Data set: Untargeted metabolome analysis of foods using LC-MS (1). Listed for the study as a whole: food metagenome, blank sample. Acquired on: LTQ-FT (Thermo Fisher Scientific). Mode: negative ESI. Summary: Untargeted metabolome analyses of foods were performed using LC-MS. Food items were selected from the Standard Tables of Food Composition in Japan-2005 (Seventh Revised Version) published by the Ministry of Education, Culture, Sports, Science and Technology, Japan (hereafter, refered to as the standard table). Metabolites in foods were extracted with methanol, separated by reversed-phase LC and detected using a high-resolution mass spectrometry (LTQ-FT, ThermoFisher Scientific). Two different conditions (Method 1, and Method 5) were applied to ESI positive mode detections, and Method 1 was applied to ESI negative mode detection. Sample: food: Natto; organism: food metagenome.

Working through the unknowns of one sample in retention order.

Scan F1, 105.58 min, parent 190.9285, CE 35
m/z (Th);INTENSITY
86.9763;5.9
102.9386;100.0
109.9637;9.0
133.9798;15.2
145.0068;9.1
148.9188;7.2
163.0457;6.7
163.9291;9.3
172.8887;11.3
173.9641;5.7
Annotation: Likely inorganic or metal-containing ion. Estimated probability 0.65.

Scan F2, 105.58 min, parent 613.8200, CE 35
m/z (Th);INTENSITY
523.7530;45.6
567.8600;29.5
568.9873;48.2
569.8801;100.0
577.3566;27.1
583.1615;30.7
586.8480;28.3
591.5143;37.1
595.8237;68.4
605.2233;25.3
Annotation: Likely inorganic or metal-containing ion. Estimated probability 0.65. The spectrum may be mixed.

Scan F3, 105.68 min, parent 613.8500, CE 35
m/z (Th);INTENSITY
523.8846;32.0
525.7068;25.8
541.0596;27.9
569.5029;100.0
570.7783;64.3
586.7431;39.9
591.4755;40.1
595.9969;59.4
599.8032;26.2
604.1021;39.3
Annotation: Likely inorganic or metal-containing ion. Estimated probability 0.65. The spectrum may be mixed.

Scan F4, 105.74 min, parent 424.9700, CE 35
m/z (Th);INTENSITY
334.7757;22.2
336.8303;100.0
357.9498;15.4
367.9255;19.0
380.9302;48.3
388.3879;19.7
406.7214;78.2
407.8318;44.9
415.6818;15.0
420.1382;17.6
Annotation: Likely inorganic or metal-containing ion. Estimated probability 0.65.

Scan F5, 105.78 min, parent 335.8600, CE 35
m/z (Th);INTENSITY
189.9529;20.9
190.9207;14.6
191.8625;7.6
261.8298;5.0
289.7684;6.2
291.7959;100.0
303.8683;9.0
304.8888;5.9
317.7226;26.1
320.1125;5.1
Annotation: Likely inorganic or metal-containing ion. Estimated probability 0.65.

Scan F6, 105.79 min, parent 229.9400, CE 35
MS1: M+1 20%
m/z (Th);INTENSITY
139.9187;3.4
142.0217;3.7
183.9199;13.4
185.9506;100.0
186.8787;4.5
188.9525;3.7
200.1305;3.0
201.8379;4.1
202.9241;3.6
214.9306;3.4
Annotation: Likely inorganic or metal-containing ion. Estimated probability 0.65.

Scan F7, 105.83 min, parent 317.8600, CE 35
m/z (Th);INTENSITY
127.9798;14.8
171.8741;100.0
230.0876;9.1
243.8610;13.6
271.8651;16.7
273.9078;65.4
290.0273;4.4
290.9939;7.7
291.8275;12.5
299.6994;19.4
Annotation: Likely inorganic or metal-containing ion. Estimated probability 0.65.

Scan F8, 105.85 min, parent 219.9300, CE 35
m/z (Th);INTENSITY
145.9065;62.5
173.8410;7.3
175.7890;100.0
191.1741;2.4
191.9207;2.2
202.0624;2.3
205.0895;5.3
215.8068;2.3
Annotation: Likely inorganic or metal-containing ion. Estimated probability 0.65.

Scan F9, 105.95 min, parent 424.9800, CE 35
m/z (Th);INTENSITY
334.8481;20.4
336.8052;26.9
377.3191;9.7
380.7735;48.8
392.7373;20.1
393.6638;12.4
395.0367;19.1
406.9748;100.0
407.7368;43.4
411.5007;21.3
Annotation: Likely inorganic or metal-containing ion. Estimated probability 0.65. The spectrum may be mixed.

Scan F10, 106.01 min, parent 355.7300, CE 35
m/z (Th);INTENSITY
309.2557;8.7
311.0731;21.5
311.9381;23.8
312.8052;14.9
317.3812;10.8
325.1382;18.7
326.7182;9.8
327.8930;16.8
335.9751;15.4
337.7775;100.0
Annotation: Likely inorganic or metal-containing ion. Estimated probability 0.65.

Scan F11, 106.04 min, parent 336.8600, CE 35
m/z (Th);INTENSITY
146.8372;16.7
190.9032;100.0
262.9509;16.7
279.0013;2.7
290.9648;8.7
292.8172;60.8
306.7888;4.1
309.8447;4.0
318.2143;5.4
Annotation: Likely inorganic or metal-containing ion. Estimated probability 0.65.

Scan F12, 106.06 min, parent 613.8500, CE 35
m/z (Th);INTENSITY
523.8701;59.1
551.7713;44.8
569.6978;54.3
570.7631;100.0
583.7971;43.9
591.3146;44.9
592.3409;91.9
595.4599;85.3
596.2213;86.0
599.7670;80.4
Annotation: Likely inorganic or metal-containing ion. Estimated probability 0.65. The spectrum may be mixed.

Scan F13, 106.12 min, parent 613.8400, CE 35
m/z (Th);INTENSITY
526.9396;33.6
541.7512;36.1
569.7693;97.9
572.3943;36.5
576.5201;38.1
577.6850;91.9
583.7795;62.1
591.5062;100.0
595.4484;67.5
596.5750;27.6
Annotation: Likely inorganic or metal-containing ion. Estimated probability 0.65. The spectrum may be mixed.

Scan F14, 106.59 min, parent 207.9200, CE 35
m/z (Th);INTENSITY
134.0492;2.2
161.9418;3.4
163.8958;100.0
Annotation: Likely inorganic or metal-containing ion. Estimated probability 0.65.

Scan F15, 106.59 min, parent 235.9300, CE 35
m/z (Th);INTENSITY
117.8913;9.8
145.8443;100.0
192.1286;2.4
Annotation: Likely inorganic or metal-containing ion. Estimated probability 0.65.

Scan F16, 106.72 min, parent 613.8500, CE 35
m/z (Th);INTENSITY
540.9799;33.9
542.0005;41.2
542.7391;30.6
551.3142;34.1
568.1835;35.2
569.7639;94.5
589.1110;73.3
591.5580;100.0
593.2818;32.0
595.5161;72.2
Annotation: Likely inorganic or metal-containing ion. Estimated probability 0.65. The spectrum may be mixed.
